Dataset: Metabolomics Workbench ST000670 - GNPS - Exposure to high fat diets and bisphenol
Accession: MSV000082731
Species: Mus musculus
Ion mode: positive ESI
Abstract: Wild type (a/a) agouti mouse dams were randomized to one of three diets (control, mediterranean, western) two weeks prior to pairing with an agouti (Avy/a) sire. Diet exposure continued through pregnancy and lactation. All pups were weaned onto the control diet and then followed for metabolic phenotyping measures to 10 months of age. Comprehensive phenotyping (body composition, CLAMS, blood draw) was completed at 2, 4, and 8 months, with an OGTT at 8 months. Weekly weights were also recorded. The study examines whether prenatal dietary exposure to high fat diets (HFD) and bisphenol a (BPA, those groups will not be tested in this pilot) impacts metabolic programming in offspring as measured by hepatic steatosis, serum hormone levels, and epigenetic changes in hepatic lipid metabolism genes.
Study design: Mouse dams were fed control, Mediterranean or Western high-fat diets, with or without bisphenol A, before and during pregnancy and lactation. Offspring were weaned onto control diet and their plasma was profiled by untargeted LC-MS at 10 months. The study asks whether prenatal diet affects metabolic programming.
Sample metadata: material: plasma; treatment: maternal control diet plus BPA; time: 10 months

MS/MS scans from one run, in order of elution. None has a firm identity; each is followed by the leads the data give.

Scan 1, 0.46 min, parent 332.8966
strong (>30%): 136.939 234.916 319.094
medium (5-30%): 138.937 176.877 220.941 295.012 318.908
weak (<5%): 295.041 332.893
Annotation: Likely inorganic or metal-containing ion. (p = 0.80)

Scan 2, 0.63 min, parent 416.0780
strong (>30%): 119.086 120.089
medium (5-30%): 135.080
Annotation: Fragments with one fitting formula: 119.086 C9H11+. Ranked ion formulas (unconfirmed): C15H18N3O9S+ (score 0.26, explains 96%). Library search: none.

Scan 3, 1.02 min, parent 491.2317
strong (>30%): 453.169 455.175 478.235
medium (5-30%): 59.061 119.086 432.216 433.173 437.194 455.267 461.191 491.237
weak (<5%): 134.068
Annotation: Fragments with one fitting formula: 119.086 C9H11+, 59.061 C2H7N2+. No formula scored well. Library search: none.

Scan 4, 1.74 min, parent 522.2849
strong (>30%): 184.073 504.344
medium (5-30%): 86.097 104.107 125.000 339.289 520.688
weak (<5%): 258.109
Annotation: Fragments with one fitting formula: 104.107 C5H14NO+, 86.097 C5H12N+. Often a marker: 104.107 (choline); isomers are possible. No formula scored well. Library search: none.

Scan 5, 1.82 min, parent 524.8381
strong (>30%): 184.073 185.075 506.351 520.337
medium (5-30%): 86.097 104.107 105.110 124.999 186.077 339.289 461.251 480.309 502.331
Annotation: Fragments with one fitting formula: 104.107 C5H14NO+, 86.097 C5H12N+. Often a marker: 104.107 (choline); isomers are possible. No formula scored well. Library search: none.

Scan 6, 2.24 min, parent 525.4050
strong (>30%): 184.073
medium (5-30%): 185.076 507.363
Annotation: Ranked ion formulas (unconfirmed): C26H58N2O6P+ (score 0.08, explains 79%). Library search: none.

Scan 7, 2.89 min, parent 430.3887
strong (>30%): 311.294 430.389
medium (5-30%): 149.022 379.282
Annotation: Ranked ion formulas (unconfirmed): C25H52NO4+ (score 0.74, explains 55%). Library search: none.

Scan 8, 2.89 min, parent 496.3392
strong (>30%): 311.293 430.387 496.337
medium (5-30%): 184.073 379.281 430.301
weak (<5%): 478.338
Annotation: Composition C24H51NO7P+; not identified further. This scan alone may not settle the call. (p = 0.92).
Peak formulas, by exact mass: 496.337 precursor; 379.281 C23H39O4+; 311.293 C20H39O2+; 184.073 C5H15NO4P+

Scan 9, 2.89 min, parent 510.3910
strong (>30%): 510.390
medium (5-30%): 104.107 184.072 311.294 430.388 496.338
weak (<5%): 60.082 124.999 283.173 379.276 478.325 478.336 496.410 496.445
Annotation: Ion formula probably C26H57NO6P+. (p = 0.53).
Peak formulas, by exact mass: 510.390 precursor; 311.294 C20H39O2+; 184.072 C5H15NO4P+; 124.999 C2H6O4P+; 104.107 C5H14NO+

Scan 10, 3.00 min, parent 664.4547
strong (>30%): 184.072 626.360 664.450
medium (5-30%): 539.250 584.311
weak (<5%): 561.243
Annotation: Ion formula probably C34H67NO9P+.

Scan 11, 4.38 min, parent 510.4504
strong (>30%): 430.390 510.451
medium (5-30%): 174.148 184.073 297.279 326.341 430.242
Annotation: Ranked ion formulas (unconfirmed): C31H60NO4+ (score 0.54, explains 69%). Assuming C31H60NO4+: assigned ions: 430.390 C25H52NO4+, 326.341 C21H44NO+, 297.279 C19H37O2+, 174.148 C9H20NO2+. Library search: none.

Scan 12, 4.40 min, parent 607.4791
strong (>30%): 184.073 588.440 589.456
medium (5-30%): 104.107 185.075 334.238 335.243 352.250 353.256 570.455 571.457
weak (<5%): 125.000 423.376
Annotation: Probably SM 27:0;O2, C32H67N2O6P, as [M+H]+. (p = 0.71).
Peak formulas, by exact mass: 571.457 C32H64N2O4P+; 184.073 C5H15NO4P+; 125.000 C2H6O4P+; 104.107 C5H14NO+

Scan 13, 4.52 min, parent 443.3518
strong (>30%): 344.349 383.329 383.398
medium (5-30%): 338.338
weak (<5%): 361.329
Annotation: Ion formula probably C29H47O3+. This ion alone may not settle the call. (p = 0.85).
Peak formulas, by exact mass: 383.329 C27H43O+

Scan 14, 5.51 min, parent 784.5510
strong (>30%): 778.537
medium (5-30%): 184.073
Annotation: Ion formula probably C43H79NO9P+. Much of the strong signal is not assigned to this ion.

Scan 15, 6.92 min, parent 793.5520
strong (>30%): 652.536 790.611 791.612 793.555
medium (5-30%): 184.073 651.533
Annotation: Composition C45H79NO8P+; not identified further. The selected precursor is its M+1 isotope peak. (p = 0.94)
